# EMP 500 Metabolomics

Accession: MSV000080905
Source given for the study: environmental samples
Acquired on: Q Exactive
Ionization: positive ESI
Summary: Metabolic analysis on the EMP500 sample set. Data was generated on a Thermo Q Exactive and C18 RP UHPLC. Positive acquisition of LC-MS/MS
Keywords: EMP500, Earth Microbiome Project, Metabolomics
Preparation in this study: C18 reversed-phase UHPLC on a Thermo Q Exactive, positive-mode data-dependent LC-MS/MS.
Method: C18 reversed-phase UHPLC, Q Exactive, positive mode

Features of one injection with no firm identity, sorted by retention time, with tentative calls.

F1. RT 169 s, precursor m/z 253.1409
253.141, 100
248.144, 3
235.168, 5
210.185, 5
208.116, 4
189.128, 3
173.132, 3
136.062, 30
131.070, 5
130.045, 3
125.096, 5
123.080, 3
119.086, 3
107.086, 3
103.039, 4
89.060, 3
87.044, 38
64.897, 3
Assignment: Ion formula probably C12H22NaO4+. The call may need more than this one scan. Estimated probability 0.60.
Fragment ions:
  253.141 precursor
  131.070 C6H11O3+
  125.096 C8H13O+
  123.080 C8H11O+
  119.086 C9H11+
  107.086 C8H11+
  103.039 C4H7O3+
  89.060 C4H9O2+
  87.044 C4H7O2+

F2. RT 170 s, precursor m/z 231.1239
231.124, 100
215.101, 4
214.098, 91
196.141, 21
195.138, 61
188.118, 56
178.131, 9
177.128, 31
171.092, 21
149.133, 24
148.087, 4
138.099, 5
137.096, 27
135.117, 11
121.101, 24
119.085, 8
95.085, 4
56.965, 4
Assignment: Ion formula probably C11H19O5+. The call may need more than this one scan.

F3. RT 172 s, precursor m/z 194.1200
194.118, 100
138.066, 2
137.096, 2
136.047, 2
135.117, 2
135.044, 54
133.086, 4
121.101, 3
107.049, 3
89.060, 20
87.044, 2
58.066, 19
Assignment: Likely formula C11H15NO2 ([M+H]+, ion C11H16NO2+). Estimated probability 0.82.
Fragment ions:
  194.118 precursor
  135.044 C8H7O2+
  121.101 C9H13+
  107.049 C7H7O+
  58.066 C3H8N+
Candidates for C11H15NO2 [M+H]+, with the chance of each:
  Butyl 4-aminobenzoate, CCCCOC(=O)c1ccc(N)cc1, p=20%
  pentyl pyridine-4-carboxylate, CCCCCOC(=O)c1ccncc1, p=4%
  other, p=76%

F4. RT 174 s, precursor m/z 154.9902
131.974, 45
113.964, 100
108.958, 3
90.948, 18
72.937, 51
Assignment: Reads as inorganic or metal-containing ion. Estimated probability 0.80.

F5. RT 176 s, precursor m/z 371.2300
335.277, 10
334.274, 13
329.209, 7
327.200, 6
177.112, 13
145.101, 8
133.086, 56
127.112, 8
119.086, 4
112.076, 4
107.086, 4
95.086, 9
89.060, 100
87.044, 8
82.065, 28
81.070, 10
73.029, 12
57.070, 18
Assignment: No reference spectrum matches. No confident formula. Fragments with one fitting formula: 145.101 C11H13+, 127.112 C8H15O+, 95.086 C7H11+, 89.060 C4H9O2+, 87.044 C4H7O2+, 82.065 C5H8N+, 81.070 C6H9+, 73.029 C3H5O2+, 57.070 C4H9+. Possible markers: 89.060 (polyethylene glycol unit).

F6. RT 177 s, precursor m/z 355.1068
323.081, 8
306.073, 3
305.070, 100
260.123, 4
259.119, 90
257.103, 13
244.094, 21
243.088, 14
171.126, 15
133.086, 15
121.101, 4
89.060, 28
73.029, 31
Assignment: Ion formula probably C14H19N4O5S+. Estimated probability 0.69.
Fragment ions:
  323.081 C13H15N4O4S+
  305.070 C13H13N4O3S+
  259.119 C13H15N4O2+
  257.103 C13H13N4O2+
  244.094 C12H12N4O2+•
  243.088 C12H11N4O2+
  133.086 C6H13O3+
  89.060 C4H9O2+
  73.029 C3H5O2+

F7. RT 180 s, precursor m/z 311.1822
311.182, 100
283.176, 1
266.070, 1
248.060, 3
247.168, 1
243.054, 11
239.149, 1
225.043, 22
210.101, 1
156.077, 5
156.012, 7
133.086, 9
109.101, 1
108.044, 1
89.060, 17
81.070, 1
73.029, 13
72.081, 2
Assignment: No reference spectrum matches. No confident formula. Fragments with one fitting formula: 109.101 C8H13+, 89.060 C4H9O2+, 81.070 C6H9+, 73.029 C3H5O2+, 72.081 C4H10N+. Possible markers: 89.060 (polyethylene glycol unit).

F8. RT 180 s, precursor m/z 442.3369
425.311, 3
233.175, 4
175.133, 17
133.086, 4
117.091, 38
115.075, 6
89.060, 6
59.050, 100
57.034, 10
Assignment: [M+NH4]+ of C21H44O8, probably PPG (7), CC(O)COC(C)COC(C)COC(C)COC(C)COC(C)COC(C)CO. Likely class: Organooxygen compounds. Estimated probability 0.86.
Fragment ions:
  175.133 C9H19O3+
  133.086 C6H13O3+
  117.091 C6H13O2+
  115.075 C6H11O2+
  89.060 C4H9O2+
  59.050 C3H7O+
  57.034 C3H5O+
Candidates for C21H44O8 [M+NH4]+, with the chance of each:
  PPG (7), CC(O)COC(C)COC(C)COC(C)COC(C)COC(C)COC(C)CO, p=86%
  CC(O)COCC(C)OCC(C)OCC(C)OCC(C)OCC(C)OCC(C)O, p=3%
  other, p=11%

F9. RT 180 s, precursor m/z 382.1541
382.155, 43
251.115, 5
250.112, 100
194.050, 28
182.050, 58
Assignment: [M+H]+ of C16H23N5O4S, probably CSc1nc(NCC=C(C)C)c2ncn(C3OC(CO)C(O)C3O)c2n1. Estimated probability 0.77.
Fragment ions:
  382.155 precursor
  250.112 C11H16N5S+
  194.050 C7H8N5S+
  182.050 C6H8N5S+
Candidates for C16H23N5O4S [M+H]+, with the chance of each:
  CSc1nc(NCC=C(C)C)c2ncn(C3OC(CO)C(O)C3O)c2n1, p=77%
  other, p=23%

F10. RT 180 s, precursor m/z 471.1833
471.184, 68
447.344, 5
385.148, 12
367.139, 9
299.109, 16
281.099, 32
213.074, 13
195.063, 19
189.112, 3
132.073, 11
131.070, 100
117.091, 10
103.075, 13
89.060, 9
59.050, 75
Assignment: Likely formula C20H32O11 ([M+Na]+, ion C20H32NaO11+). This scan alone may not settle the call. Estimated probability 0.92.
Fragment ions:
  471.184 precursor
  299.109 C12H20NaO7+
  281.099 C12H18NaO6+
  213.074 C8H14NaO5+
  195.063 C8H12NaO4+
  131.070 C6H11O3+
  117.091 C6H13O2+
  103.075 C5H11O2+
  89.060 C4H9O2+
  59.050 C3H7O+
Candidates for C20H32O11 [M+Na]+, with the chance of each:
  CC(O)CC(=O)OC(C)CC(=O)OC(C)CC(=O)OC(C)CC(=O)OC(C)CC(=O)O, p=34%
  COCOC(C=CC(=O)O)C(C)OC(=O)C=CC(OCOC)C(C)OC(=O)CC(C)O, p=3%
  other, p=63%

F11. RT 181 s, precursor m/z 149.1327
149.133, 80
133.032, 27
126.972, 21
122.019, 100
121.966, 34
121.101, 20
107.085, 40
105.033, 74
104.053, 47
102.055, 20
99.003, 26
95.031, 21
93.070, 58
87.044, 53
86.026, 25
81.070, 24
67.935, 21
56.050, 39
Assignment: Ion formula C11H17+; adduct and structure open. This scan alone may not settle the call. Some main peaks are unassigned, so the spectrum may be mixed.

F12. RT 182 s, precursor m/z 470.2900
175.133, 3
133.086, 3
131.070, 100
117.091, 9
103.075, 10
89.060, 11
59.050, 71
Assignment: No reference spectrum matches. Ranked ion formulas (unconfirmed): C28H40NO5+ (score 0.71, explains 81%). If C28H40NO5+: fragments: 131.070 C6H11O3+, 117.091 C6H13O2+, 103.075 C5H11O2+, 59.050 C3H7O+.

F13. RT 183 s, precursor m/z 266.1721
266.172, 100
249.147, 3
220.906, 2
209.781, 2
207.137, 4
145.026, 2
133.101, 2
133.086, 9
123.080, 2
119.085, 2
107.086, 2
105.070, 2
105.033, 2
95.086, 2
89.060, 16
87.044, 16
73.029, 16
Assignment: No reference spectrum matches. Ranked ion formulas (unconfirmed): C13H25NNaO3+ (score 0.13, explains 91%). Mass differences fit NH3 to 249.147. Fragments with one fitting formula: 95.086 C7H11+, 89.060 C4H9O2+, 87.044 C4H7O2+, 73.029 C3H5O2+. Possible markers: 89.060 (polyethylene glycol unit).

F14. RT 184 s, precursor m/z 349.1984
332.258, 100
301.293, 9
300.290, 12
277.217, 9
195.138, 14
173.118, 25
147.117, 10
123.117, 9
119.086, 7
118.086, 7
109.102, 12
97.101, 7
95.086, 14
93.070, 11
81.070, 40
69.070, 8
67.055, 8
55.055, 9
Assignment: Ion formula probably C20H29O5+. This scan alone may not settle the call. Estimated probability 0.64.
Fragment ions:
  277.217 C18H29O2+
  195.138 C12H19O2+
  173.118 C9H17O3+
  147.117 C11H15+
  123.117 C9H15+
  119.086 C9H11+
  109.102 C8H13+
  97.101 C7H13+
  95.086 C7H11+
  93.070 C7H9+
  81.070 C6H9+
  69.070 C5H9+
  67.055 C5H7+
  55.055 C4H7+

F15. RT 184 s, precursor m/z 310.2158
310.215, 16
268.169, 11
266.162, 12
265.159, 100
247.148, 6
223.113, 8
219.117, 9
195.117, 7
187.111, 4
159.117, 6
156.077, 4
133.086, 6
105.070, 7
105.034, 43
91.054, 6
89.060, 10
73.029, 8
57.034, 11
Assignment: [M+H]+ of C21H27NO; best candidate, uncertain: Methadone, CCC(=O)C(CC(C)N(C)C)(c1ccccc1)c1ccccc1. Estimated probability 0.56.
Fragment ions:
  310.215 precursor
  268.169 C18H22NO+
  265.159 C19H21O+
  247.148 C19H19+
  223.113 C16H15O+
  195.117 C15H15+
  187.111 C13H15O+
  159.117 C12H15+
  105.070 C8H9+
  105.034 C7H5O+
  91.054 C7H7+
  57.034 C3H5O+
Candidates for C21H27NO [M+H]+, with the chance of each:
  Methadone, CCC(=O)C(CC(C)N(C)C)(c1ccccc1)c1ccccc1, p=56%
  Isomethadone, CCC(=O)C(c1ccccc1)(c1ccccc1)C(C)CN(C)C, p=23%
  other, p=21%

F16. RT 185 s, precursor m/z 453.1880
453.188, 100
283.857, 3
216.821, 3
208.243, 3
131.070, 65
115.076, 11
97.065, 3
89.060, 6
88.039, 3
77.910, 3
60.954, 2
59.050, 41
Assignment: Ion formula probably C24H30NaO7+. This scan alone may not settle the call. Estimated probability 0.75.
Fragment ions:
  453.188 precursor
  131.070 C6H11O3+
  115.076 C6H11O2+
  97.065 C6H9O+
  59.050 C3H7O+

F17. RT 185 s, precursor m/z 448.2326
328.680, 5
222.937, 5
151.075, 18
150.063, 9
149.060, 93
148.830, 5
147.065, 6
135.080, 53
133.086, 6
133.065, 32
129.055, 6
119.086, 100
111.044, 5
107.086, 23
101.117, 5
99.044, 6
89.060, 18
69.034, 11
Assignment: Ion formula probably C24H34NO7+. Estimated probability 0.68.
Fragment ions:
  151.075 C9H11O2+
  149.060 C9H9O2+
  147.065 C6H11O4+
  135.080 C9H11O+
  133.065 C9H9O+
  129.055 C6H9O3+
  119.086 C9H11+
  111.044 C6H7O2+
  107.086 C8H11+
  99.044 C5H7O2+
  69.034 C4H5O+

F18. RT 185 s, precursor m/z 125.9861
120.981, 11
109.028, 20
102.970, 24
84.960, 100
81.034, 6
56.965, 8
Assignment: Likely calcium adduct ion: CaC3H4NO2+. Estimated probability 0.65.

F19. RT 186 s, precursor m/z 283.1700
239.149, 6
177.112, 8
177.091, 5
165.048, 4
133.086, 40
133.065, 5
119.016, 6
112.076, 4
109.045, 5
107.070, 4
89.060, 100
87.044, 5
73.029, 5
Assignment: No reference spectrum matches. No confident formula. Fragments with one fitting formula: 89.060 C4H9O2+, 73.029 C3H5O2+. Possible markers: 89.060 (polyethylene glycol unit).

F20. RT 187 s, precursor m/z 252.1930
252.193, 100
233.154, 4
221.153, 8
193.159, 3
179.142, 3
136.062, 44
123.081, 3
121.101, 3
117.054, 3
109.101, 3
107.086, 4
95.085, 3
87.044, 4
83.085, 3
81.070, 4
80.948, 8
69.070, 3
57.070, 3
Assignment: Ion formula C13H27NNaO2+; adduct and structure open. Another ion of the same compound would help confirm this.

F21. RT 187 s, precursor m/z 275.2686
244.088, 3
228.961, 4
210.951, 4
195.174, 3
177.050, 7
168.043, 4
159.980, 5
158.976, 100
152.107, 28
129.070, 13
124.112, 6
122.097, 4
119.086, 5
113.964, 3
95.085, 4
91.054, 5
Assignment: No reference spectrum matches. No confident formula.

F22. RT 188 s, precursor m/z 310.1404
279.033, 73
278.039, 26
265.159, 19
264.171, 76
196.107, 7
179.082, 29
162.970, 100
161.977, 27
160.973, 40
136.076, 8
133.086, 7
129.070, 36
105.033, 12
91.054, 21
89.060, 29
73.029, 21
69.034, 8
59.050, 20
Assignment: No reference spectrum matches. No confident formula. Fragments with one fitting formula: 136.076 C8H10NO+, 129.070 C10H9+, 91.054 C7H7+, 89.060 C4H9O2+, 73.029 C3H5O2+, 69.034 C4H5O+, 59.050 C3H7O+. Possible markers: 91.054 (benzyl or tropylium), 89.060 (polyethylene glycol unit).

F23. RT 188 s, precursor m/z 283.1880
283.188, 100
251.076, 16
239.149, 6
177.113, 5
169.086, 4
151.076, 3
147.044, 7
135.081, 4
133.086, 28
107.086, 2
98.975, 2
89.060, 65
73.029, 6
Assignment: Ion formula probably C14H28NaO4+. This scan alone may not settle the call. Estimated probability 0.79.
Fragment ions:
  283.188 precursor
  135.081 C9H11O+
  73.029 C3H5O2+

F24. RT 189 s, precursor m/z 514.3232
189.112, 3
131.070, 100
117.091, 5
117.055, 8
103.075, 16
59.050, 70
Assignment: Likely formula C23H44O11 ([M+NH4]+, ion C23H48NO11+). Estimated probability 0.89.
Fragment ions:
  131.070 C6H11O3+
  117.091 C6H13O2+
  117.055 C5H9O3+
  103.075 C5H11O2+
  59.050 C3H7O+

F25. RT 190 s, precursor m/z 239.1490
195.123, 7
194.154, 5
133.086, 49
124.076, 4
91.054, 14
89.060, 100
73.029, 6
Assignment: [M+H]+ of C10H22O6, probably pentaethylene glycol, OCCOCCOCCOCCOCCO. Likely class: Organooxygen compounds. Estimated probability 0.77.
Fragment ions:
  195.123 C8H19O5+
  133.086 C6H13O3+
  91.054 C7H7+
  89.060 C4H9O2+
  73.029 C3H5O2+
Candidates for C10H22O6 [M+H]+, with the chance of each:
  pentaethylene glycol, OCCOCCOCCOCCOCCO, p=77%
  other, p=23%
